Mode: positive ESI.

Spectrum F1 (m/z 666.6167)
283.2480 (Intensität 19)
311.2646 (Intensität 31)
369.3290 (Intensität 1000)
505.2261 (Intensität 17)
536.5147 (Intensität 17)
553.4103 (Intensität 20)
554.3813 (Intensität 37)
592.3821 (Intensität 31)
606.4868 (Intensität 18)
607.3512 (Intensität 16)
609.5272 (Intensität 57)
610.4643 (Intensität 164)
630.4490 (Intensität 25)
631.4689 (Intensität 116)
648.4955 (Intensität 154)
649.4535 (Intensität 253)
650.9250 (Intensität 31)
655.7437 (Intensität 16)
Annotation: Ion formula C45H80NO2+; adduct and structure open. A better scan would help confirm this. Much of the strong signal is not assigned to this ion. Retention 28.7 min.

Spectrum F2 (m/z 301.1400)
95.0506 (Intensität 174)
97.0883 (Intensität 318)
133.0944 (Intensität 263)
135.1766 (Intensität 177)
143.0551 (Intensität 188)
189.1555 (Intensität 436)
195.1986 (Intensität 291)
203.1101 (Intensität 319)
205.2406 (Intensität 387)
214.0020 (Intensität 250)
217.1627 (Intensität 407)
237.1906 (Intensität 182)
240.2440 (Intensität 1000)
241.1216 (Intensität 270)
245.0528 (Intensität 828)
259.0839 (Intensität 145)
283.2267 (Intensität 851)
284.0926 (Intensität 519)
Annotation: Ion formula C16H22NaO4+; adduct and structure open. A better scan would help confirm this. Retention 28.7 min.

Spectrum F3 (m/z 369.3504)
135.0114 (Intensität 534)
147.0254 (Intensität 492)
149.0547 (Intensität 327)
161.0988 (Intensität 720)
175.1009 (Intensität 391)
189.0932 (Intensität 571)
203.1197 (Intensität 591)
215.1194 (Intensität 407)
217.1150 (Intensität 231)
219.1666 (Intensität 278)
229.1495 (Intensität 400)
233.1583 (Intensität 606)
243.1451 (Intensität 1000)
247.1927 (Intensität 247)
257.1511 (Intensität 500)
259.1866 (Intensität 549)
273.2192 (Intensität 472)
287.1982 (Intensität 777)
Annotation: Ion formula C27H45+; adduct and structure open. A better scan would help confirm this. Much of the strong signal is not assigned to this ion. Retention 28.8 min.

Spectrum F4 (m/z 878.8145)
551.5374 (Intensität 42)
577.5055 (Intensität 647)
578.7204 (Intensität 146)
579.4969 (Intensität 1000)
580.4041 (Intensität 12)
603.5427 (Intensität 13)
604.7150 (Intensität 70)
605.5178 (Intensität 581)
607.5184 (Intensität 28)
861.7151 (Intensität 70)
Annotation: Ion formula probably C55H108NO6+. (p = 0.82). Retention 28.8 min.
Peak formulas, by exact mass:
- 577.5055: C36H67NO4+•
- 579.4969: C36H67O5+

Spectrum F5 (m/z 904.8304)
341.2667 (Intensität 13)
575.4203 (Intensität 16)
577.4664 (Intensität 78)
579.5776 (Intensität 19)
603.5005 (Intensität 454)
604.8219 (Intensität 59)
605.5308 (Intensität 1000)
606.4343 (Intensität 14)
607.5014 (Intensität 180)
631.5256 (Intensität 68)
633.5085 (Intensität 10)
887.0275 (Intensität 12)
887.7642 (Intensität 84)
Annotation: Ion formula probably C57H110NO6+. Much of the strong signal is not assigned to this ion. Retention 28.8 min.

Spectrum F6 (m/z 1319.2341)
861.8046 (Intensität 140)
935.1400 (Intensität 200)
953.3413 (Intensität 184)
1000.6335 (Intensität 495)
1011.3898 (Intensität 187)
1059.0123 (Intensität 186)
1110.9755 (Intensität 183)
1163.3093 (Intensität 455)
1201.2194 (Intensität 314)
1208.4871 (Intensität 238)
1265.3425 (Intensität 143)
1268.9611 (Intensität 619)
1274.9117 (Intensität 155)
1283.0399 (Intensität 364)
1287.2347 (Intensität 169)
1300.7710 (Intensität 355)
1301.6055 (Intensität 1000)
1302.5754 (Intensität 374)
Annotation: Ion formula C90H160NO4+; adduct and structure open. Another ion of the same compound would help confirm this. Much of the strong signal is not assigned to this ion. Retention 28.9 min.

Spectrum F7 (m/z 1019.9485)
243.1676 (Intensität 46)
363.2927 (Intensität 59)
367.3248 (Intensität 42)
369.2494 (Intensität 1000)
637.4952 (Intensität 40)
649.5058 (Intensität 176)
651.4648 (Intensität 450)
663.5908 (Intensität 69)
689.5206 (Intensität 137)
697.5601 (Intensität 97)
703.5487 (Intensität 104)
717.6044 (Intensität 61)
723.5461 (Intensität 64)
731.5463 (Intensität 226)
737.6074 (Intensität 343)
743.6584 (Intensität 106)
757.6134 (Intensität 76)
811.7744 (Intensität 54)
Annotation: Ion formula probably C72H123O2+. A better scan would help confirm this. Much of the strong signal is not assigned to this ion. Retention 28.9 min.

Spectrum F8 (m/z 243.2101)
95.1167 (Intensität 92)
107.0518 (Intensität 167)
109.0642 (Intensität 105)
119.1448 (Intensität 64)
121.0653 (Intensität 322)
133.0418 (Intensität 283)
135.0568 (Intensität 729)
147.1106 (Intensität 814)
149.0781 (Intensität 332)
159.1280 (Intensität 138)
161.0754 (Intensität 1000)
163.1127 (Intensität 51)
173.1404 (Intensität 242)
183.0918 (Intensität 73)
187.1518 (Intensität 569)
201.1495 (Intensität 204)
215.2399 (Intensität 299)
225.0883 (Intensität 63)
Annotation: Ion formula C18H27+; adduct and structure open. A better scan would help confirm this. Much of the strong signal is not assigned to this ion. Retention 29.0 min.

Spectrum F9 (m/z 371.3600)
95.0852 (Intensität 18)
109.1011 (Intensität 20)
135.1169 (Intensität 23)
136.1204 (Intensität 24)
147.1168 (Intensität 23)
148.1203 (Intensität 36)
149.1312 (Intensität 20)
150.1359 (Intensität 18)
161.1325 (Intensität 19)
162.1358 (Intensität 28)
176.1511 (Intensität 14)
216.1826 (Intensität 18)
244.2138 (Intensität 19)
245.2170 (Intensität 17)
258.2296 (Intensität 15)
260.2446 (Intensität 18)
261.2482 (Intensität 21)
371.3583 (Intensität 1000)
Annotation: Low-mass fragments fit 161.1325 C12H17+, 147.1168 C11H15+, 135.1169 C10H15+, 109.1011 C8H13+, 95.0852 C7H11+. Retention 29.1 min.

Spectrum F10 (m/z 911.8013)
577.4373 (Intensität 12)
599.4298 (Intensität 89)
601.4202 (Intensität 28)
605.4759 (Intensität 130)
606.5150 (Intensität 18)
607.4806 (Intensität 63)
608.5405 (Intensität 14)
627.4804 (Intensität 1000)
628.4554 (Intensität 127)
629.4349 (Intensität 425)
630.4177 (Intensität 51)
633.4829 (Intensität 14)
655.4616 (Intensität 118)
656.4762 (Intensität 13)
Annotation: Ion formula C57H108NaO6+; adduct and structure open. A better scan would help confirm this. Much of the strong signal is not assigned to this ion. Retention 29.1 min.

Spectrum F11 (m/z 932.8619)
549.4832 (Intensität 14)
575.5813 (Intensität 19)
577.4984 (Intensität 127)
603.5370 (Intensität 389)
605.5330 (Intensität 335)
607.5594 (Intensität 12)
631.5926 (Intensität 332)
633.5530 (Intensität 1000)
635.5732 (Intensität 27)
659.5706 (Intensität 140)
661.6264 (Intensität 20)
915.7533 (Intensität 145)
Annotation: Ion formula C59H114NO6+; adduct and structure open. A better scan would help confirm this. Much of the strong signal is not assigned to this ion. Retention 29.1 min.

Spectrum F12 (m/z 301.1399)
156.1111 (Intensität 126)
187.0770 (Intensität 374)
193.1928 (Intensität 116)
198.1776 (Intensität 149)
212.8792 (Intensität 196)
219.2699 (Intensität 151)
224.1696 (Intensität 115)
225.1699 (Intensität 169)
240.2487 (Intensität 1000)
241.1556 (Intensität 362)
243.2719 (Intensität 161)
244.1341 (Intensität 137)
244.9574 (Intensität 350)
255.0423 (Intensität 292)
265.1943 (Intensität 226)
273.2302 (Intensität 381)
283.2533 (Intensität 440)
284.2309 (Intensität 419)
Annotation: Ion formula probably C16H22NaO4+. A better scan would help confirm this. Retention 29.1 min.

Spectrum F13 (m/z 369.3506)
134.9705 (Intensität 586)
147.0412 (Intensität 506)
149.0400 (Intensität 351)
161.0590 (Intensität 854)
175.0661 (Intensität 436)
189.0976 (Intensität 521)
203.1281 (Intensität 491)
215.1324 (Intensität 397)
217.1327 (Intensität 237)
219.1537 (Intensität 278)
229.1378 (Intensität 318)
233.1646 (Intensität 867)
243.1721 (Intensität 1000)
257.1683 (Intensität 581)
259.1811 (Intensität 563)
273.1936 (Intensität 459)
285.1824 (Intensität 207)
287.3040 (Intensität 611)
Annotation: Ion formula C27H45+; adduct and structure open. A better scan would help confirm this. Much of the strong signal is not assigned to this ion. Retention 29.1 min.

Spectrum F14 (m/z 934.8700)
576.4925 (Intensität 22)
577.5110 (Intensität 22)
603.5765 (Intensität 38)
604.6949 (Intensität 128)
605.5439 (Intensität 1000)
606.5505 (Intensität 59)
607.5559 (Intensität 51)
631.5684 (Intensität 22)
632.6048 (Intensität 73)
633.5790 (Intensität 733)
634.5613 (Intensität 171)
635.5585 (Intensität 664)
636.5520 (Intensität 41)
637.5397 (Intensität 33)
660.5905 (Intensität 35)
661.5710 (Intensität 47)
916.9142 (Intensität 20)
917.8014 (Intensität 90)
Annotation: Ion formula probably C59H114NO6+. Class: Glycerolipids. What was isolated is the M+2 isotope of that ion. (p = 0.89). Retention 29.2 min.

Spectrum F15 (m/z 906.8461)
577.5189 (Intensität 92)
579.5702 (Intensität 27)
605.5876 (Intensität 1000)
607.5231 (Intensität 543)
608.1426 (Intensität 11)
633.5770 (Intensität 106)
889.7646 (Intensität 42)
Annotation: Ion formula probably C57H112NO6+. Retention 29.2 min.
Peak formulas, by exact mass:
- 577.5189: C37H69O4+
- 605.5876: C40H77O3+

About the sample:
Organism or sample type: Homo sapiens
Mass spectrometer: LTQ Velos ETD
Sample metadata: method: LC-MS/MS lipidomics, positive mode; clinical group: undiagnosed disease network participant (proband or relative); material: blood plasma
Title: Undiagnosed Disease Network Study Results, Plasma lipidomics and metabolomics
